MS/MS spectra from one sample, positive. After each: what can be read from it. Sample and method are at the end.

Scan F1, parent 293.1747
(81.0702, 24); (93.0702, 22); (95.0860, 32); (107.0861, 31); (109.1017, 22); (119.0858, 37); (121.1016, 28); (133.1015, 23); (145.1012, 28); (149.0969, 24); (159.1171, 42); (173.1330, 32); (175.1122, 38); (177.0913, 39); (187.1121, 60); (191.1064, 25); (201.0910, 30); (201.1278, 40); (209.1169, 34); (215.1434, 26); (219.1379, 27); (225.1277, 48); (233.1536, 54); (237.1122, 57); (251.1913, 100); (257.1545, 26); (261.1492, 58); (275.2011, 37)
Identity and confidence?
Ion C17H25O4+, likely [M+H]+ of C17H24O4; structure open. Confidence 0.75. It comes off at 10.1 min.
Peak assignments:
81.0702 C6H9+
93.0702 C7H9+
95.0860 C7H11+
107.0861 C8H11+
109.1017 C8H13+
119.0858 C9H11+
121.1016 C9H13+
133.1015 C10H13+
145.1012 C11H13+
149.0969 C10H13O+
159.1171 C12H15+
173.1330 C13H17+
175.1122 C12H15O+
177.0913 C11H13O2+
187.1121 C13H15O+
201.1278 C14H17O+
215.1434 C15H19O+
219.1379 C14H19O2+
225.1277 C16H17O+
233.1536 C15H21O2+
237.1122 C13H17O4+
257.1545 C17H21O2+
261.1492 C16H21O3+

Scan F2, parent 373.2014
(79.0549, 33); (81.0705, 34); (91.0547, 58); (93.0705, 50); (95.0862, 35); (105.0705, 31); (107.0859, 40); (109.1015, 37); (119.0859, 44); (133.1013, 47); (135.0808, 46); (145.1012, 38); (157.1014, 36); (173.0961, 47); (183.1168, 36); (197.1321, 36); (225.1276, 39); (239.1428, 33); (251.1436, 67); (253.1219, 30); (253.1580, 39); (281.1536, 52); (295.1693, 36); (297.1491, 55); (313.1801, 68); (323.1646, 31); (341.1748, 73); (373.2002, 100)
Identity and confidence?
Ion formula C22H29O5+; adduct and structure open. Confidence 1.00. It comes off at 10.2 min.
Peak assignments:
79.0549 C6H7+
81.0705 C6H9+
91.0547 C7H7+
93.0705 C7H9+
95.0862 C7H11+
105.0705 C8H9+
107.0859 C8H11+
109.1015 C8H13+
119.0859 C9H11+
133.1013 C10H13+
135.0808 C9H11O+
145.1012 C11H13+
157.1014 C12H13+
173.0961 C12H13O+
183.1168 C14H15+
225.1276 C16H17O+
251.1436 C18H19O+
297.1491 C19H21O3+
313.1801 C20H25O3+
323.1646 C21H23O3+
373.2002 precursor

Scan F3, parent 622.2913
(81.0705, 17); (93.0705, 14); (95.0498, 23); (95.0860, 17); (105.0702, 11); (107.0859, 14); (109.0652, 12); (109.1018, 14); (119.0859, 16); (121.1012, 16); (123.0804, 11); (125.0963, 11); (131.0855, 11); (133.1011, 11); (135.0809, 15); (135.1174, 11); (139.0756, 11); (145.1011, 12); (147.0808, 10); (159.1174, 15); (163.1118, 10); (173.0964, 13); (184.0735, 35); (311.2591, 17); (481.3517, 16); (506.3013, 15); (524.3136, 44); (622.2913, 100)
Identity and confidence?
Small ions: 159.1174 C12H15+, 135.1174 C10H15+, 135.0809 C9H11O+, 133.1011 C10H13+, 131.0855 C10H11+, 125.0963 C8H13O+, 123.0804 C8H11O+, 121.1012 C9H13+, 119.0859 C9H11+, 109.1018 C8H13+, 109.0652 C7H9O+, 107.0859 C8H11+, 105.0702 C8H9+, 95.0860 C7H11+, 95.0498 C6H7O+, 93.0705 C7H9+, 81.0705 C6H9+. No confident formula. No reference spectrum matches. It comes off at 10.2 min.

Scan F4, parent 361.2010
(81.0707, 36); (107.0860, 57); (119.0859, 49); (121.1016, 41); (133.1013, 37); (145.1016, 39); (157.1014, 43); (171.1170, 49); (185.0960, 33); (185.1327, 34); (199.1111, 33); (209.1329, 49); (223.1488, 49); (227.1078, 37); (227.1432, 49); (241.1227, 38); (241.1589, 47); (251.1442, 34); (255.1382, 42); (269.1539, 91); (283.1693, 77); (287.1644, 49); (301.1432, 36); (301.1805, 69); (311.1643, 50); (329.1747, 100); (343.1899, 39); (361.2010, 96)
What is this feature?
Ion formula C21H29O5+; adduct and structure open. Confidence 1.00. It comes off at 10.1 min.
Peak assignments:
81.0707 C6H9+
107.0860 C8H11+
119.0859 C9H11+
121.1016 C9H13+
133.1013 C10H13+
145.1016 C11H13+
157.1014 C12H13+
171.1170 C13H15+
185.0960 C13H13O+
185.1327 C14H17+
209.1329 C16H17+
223.1488 C17H19+
227.1078 C15H15O2+
227.1432 C16H19O+
241.1227 C16H17O2+
241.1589 C17H21O+
251.1442 C18H19O+
255.1382 C17H19O2+
269.1539 C18H21O2+
287.1644 C18H23O3+
301.1805 C19H25O3+
311.1643 C20H23O3+
361.2010 precursor

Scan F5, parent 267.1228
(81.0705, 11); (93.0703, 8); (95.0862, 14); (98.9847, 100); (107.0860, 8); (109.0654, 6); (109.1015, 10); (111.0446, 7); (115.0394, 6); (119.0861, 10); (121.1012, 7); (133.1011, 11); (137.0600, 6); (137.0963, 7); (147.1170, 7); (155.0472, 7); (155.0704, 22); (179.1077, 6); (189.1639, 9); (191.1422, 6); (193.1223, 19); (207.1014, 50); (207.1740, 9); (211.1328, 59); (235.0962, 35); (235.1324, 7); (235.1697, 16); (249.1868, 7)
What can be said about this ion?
Best ion formula, uncertain: C14H19O5+. Confidence 0.75. It comes off at 10.2 min.
Peak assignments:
81.0705 C6H9+
93.0703 C7H9+
95.0862 C7H11+
107.0860 C8H11+
109.0654 C7H9O+
109.1015 C8H13+
111.0446 C6H7O2+
115.0394 C5H7O3+
119.0861 C9H11+
121.1012 C9H13+
133.1011 C10H13+
137.0600 C8H9O2+
137.0963 C9H13O+
147.1170 C11H15+
155.0704 C8H11O3+
179.1077 C11H15O2+
193.1223 C12H17O2+
207.1014 C12H15O3+
211.1328 C12H19O3+

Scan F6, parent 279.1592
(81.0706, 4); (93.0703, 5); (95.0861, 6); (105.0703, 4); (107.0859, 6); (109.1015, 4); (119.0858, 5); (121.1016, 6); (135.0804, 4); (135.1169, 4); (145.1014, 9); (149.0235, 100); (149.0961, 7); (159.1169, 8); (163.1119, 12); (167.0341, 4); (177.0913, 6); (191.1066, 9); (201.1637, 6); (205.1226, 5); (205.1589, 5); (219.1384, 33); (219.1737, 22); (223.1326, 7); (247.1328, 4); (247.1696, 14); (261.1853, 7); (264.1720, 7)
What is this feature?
Ion C16H23O4+, likely [M+H]+ of C16H22O4; structure open. Confidence 1.00. It comes off at 10.1 min.
Peak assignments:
93.0703 C7H9+
95.0861 C7H11+
107.0859 C8H11+
109.1015 C8H13+
119.0858 C9H11+
121.1016 C9H13+
135.0804 C9H11O+
135.1169 C10H15+
145.1014 C11H13+
149.0235 C8H5O3+
149.0961 C10H13O+
159.1169 C12H15+
163.1119 C11H15O+
167.0341 C8H7O4+
177.0913 C11H13O2+
191.1066 C12H15O2+
201.1637 C15H21+
205.1226 C13H17O2+
205.1589 C14H21O+
219.1384 C14H19O2+
Candidates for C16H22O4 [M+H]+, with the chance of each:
Dibutyl phthalate, CCCCOC(=O)c1ccccc1C(=O)OCCCC 29%
Diisobutyl phthalate, CC(C)COC(=O)c1ccccc1C(=O)OCC(C)C 8%
Di-tert-butyl phthalate, CC(C)(C)OC(=O)c1ccccc1C(=O)OC(C)(C)C 6%
di-sec-butyl phthalate, CCC(C)OC(=O)c1ccccc1C(=O)OC(C)CC 3%
Octyl hydrogen phthalate, CCCCCCCCOC(=O)c1ccccc1C(=O)O 3%
none of these 51%

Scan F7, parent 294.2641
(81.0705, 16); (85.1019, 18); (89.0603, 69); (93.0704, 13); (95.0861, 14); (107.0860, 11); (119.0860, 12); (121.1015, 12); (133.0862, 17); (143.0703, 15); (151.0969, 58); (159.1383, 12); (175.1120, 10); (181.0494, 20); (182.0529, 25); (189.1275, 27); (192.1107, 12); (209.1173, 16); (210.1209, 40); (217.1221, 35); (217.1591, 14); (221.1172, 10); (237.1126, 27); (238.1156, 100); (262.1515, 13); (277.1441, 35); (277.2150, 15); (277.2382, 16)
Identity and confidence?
Ion formula C15H36NO4+; adduct and structure open. A better scan would help confirm this. Much of the strong signal is not assigned to this ion. It comes off at 10.0 min.

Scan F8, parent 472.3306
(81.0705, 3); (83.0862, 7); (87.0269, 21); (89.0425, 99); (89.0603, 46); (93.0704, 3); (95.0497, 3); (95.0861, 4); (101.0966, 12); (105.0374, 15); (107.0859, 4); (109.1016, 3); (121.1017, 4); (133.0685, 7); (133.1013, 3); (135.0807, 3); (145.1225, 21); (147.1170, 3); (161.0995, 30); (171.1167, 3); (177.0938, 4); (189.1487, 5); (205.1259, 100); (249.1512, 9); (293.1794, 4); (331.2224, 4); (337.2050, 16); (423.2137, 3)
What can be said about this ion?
Small ions: 145.1225 C8H17O2+, 101.0966 C6H13O+, 89.0603 C4H9O2+, 83.0862 C6H11+. Often a marker: 89.0603 (polyethylene glycol unit); isomers are possible. No confident formula. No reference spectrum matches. It comes off at 10.2 min.

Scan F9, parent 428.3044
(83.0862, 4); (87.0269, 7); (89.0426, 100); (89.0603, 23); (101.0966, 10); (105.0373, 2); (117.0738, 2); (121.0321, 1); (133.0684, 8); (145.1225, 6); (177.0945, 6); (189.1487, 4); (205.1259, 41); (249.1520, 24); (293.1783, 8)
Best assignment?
Small ions: 145.1225 C8H17O2+, 101.0966 C6H13O+, 89.0603 C4H9O2+. Often a marker: 89.0603 (polyethylene glycol unit); isomers are possible. No confident formula. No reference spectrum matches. It comes off at 10.2 min.

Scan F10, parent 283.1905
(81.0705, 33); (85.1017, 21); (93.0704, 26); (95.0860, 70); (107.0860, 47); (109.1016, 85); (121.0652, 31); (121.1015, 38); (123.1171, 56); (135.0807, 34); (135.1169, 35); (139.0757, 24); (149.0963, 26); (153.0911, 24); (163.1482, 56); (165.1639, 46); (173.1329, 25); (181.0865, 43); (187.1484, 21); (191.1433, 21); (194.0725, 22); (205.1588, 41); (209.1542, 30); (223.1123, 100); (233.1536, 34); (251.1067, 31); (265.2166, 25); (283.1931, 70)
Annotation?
Ion C16H27O4+, likely [M+H]+ of C16H26O4; structure open. Confidence 0.87. It comes off at 10.1 min.
Peak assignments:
81.0705 C6H9+
85.1017 C6H13+
93.0704 C7H9+
95.0860 C7H11+
107.0860 C8H11+
109.1016 C8H13+
121.0652 C8H9O+
121.1015 C9H13+
123.1171 C9H15+
135.0807 C9H11O+
135.1169 C10H15+
139.0757 C8H11O2+
149.0963 C10H13O+
153.0911 C9H13O2+
163.1482 C12H19+
165.1639 C12H21+
173.1329 C13H17+
181.0865 C10H13O3+
187.1484 C14H19+
191.1433 C13H19O+
205.1588 C14H21O+
209.1542 C13H21O2+
233.1536 C15H21O2+
283.1931 precursor

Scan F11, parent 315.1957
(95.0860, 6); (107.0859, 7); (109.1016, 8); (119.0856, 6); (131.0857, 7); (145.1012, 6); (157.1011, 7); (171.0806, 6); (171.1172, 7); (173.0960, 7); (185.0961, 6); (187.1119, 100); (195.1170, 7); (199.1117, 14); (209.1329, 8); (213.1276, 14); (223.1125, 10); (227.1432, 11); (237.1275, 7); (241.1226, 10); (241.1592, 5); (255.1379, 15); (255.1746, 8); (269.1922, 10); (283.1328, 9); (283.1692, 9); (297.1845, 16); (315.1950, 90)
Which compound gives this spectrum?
Tentatively CC(C)c1ccc2c(c1)C(=O)CC1C(C)(C(=O)O)CCCC21C (C20H26O3, [M+H]+). Class: Prenol lipids. Confidence 0.50. It comes off at 10.1 min.
Peak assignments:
95.0860 C7H11+
107.0859 C8H11+
109.1016 C8H13+
119.0856 C9H11+
131.0857 C10H11+
145.1012 C11H13+
157.1011 C12H13+
171.0806 C12H11O+
171.1172 C13H15+
173.0960 C12H13O+
185.0961 C13H13O+
187.1119 C13H15O+
195.1170 C15H15+
199.1117 C14H15O+
209.1329 C16H17+
213.1276 C15H17O+
227.1432 C16H19O+
237.1275 C17H17O+
241.1226 C16H17O2+
241.1592 C17H21O+
255.1746 C18H23O+
315.1950 precursor
Candidates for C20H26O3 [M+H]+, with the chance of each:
CC(C)c1ccc2c(c1)C(=O)CC1C(C)(C(=O)O)CCCC21C 50%
CC(C)c1ccc2c(c1)C(=O)CC1(C)C(C(=O)O)CCCC21C 8%
CC(C)c1ccc2c(c1)C(=O)CC1C(C)(C)CCCC21C(=O)O 7%
CC(C)c1ccc2c(c1)CC(=O)C1C(C)(C(=O)O)CCCC21C 6%
none of these 29%

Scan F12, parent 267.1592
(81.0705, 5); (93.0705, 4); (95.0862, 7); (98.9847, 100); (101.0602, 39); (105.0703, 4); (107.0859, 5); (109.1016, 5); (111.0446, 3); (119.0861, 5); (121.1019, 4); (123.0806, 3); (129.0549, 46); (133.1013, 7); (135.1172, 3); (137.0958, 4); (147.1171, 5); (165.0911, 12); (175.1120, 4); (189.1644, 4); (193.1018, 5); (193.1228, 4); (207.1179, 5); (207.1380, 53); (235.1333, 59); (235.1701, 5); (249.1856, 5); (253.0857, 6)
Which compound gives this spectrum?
Ion C15H23O4+, likely [M+H]+ of C15H22O4; structure open. Confidence 0.90. It comes off at 10.2 min.
Peak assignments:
81.0705 C6H9+
93.0705 C7H9+
95.0862 C7H11+
101.0602 C5H9O2+
107.0859 C8H11+
109.1016 C8H13+
119.0861 C9H11+
121.1019 C9H13+
129.0549 C6H9O3+
133.1013 C10H13+
147.1171 C11H15+
165.0911 C10H13O2+
189.1644 C14H21+
207.1380 C13H19O2+
235.1333 C14H19O3+

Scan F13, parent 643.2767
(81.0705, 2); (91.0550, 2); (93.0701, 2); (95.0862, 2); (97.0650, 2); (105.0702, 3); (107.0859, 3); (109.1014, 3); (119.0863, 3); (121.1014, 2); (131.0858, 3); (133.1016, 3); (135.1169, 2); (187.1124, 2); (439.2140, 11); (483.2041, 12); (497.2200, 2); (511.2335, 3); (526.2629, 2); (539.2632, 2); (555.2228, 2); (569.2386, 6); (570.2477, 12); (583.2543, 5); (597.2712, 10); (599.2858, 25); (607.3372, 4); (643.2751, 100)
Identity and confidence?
Small ions: 135.1169 C10H15+, 133.1016 C10H13+, 131.0858 C10H11+, 121.1014 C9H13+, 119.0863 C9H11+, 109.1014 C8H13+, 107.0859 C8H11+, 105.0702 C8H9+, 97.0650 C6H9O+, 95.0862 C7H11+, 93.0701 C7H9+, 91.0550 C7H7+, 81.0705 C6H9+. Tentative formulas, best first: C34H43O12+ (92% of fragment height). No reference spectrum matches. It comes off at 10.1 min.

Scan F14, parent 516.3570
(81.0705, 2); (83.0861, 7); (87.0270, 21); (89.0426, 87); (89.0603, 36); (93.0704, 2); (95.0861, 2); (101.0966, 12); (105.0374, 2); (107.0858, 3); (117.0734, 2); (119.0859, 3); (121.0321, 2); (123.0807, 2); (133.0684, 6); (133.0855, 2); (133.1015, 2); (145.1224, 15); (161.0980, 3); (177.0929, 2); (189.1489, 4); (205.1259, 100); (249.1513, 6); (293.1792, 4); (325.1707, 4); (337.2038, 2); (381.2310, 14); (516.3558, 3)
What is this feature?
Small ions: 145.1224 C8H17O2+, 101.0966 C6H13O+, 89.0603 C4H9O2+, 83.0861 C6H11+. Often a marker: 89.0603 (polyethylene glycol unit); isomers are possible. No confident formula. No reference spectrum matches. It comes off at 10.2 min.

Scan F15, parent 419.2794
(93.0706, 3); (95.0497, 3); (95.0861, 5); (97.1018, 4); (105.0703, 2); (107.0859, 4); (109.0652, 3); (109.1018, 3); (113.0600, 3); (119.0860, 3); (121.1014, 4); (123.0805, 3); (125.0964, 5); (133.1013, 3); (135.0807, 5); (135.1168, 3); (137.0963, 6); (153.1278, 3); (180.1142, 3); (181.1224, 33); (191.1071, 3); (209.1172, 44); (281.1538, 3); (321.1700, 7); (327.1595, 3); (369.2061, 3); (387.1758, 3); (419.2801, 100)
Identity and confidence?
[M+H]+ of C25H38O5; probably smenopyrone, CCc1oc(C(C)C(O)C(C)C2=C(C)C(=O)C(C)C(C(C)CC)O2)c(C)c(=O)c1C or a near isomer. Confidence 0.76. It comes off at 10.0 min.
Peak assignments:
93.0706 C7H9+
95.0497 C6H7O+
95.0861 C7H11+
97.1018 C7H13+
105.0703 C8H9+
107.0859 C8H11+
109.0652 C7H9O+
109.1018 C8H13+
113.0600 C6H9O2+
119.0860 C9H11+
121.1014 C9H13+
123.0805 C8H11O+
125.0964 C8H13O+
133.1013 C10H13+
135.0807 C9H11O+
135.1168 C10H15+
137.0963 C9H13O+
153.1278 C10H17O+
181.1224 C11H17O2+
191.1071 C12H15O2+
209.1172 C12H17O3+
321.1700 C18H25O5+
419.2801 precursor
Candidates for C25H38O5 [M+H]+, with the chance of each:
smenopyrone, CCc1oc(C(C)C(O)C(C)C2=C(C)C(=O)C(C)C(C(C)CC)O2)c(C)c(=O)c1C 39%
none of these 61%

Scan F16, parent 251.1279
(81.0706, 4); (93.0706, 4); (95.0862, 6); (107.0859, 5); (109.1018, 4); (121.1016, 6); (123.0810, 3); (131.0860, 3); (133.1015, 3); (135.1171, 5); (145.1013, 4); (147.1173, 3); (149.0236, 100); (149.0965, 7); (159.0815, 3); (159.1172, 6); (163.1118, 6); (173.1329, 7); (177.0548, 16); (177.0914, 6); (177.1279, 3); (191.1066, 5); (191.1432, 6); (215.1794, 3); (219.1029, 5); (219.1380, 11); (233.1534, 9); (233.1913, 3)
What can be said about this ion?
Ion C14H19O4+, likely [M+H]+ of C14H18O4; structure open. Confidence 0.93. It comes off at 10.1 min.
Peak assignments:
93.0706 C7H9+
95.0862 C7H11+
107.0859 C8H11+
121.1016 C9H13+
135.1171 C10H15+
145.1013 C11H13+
149.0236 C8H5O3+
149.0965 C10H13O+
159.1172 C12H15+
163.1118 C11H15O+
173.1329 C13H17+
177.0548 C10H9O3+
177.0914 C11H13O2+
191.1066 C12H15O2+
219.1029 C13H15O3+
Candidates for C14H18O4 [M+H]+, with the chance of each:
2-O-butyl 1-O-ethyl benzene-1,2-dicarboxylate, CCCCOC(=O)c1ccccc1C(=O)OCC 30%
1-O-ethyl 2-O-(2-methylpropyl) benzene-1,2-dicarboxylate, CCOC(=O)c1ccccc1C(=O)OCC(C)C 4%
none of these 66%

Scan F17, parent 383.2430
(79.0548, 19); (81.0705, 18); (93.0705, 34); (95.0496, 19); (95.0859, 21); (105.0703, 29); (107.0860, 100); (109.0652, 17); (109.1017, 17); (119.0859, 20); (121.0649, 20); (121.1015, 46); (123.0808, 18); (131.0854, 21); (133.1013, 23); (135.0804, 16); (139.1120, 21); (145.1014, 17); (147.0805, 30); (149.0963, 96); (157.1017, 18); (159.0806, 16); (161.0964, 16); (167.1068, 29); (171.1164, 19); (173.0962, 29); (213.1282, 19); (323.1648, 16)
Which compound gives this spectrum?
Ion C21H35O6+, likely [M+H]+ of C21H34O6; structure open. Confidence 0.71. It comes off at 10.0 min.
Peak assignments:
79.0548 C6H7+
81.0705 C6H9+
93.0705 C7H9+
95.0496 C6H7O+
95.0859 C7H11+
105.0703 C8H9+
107.0860 C8H11+
109.0652 C7H9O+
109.1017 C8H13+
119.0859 C9H11+
121.0649 C8H9O+
121.1015 C9H13+
123.0808 C8H11O+
131.0854 C10H11+
133.1013 C10H13+
135.0804 C9H11O+
139.1120 C9H15O+
145.1014 C11H13+
147.0805 C10H11O+
149.0963 C10H13O+
157.1017 C12H13+
159.0806 C11H11O+
161.0964 C11H13O+
167.1068 C10H15O2+
173.0962 C12H13O+

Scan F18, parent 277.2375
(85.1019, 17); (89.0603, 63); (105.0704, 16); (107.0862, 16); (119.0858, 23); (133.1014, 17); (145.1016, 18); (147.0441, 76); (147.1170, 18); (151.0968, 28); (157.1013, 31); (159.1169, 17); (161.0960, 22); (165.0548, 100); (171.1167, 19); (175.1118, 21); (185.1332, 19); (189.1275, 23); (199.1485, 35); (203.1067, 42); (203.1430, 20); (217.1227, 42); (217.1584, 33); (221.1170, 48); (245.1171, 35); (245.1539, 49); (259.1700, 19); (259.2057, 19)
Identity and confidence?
Ion formula C15H33O4+; adduct and structure open. A better scan would help confirm this. Much of the strong signal is not assigned to this ion. It comes off at 10.0 min.

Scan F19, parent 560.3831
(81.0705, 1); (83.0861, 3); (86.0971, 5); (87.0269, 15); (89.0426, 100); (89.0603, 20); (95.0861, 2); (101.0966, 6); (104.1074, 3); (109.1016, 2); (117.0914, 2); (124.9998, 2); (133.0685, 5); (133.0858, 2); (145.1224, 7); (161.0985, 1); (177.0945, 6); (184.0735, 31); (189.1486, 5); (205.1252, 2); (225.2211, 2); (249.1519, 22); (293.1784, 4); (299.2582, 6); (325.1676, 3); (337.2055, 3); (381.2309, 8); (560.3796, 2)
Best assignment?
Small ions: 145.1224 C8H17O2+, 101.0966 C6H13O+, 89.0603 C4H9O2+. Often a marker: 89.0603 (polyethylene glycol unit); isomers are possible. No confident formula. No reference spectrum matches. It comes off at 10.1 min.

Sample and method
Source given for the study: environmental samples
Mass spectrometer: Q Exactive
Run details: extract: solid-phase extraction, PPL cartridge; setting: California Current Ecosystem, open ocean; material: seawater dissolved organic matter
Project: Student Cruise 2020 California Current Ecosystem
Keywords: DOM, Ocean, CCE
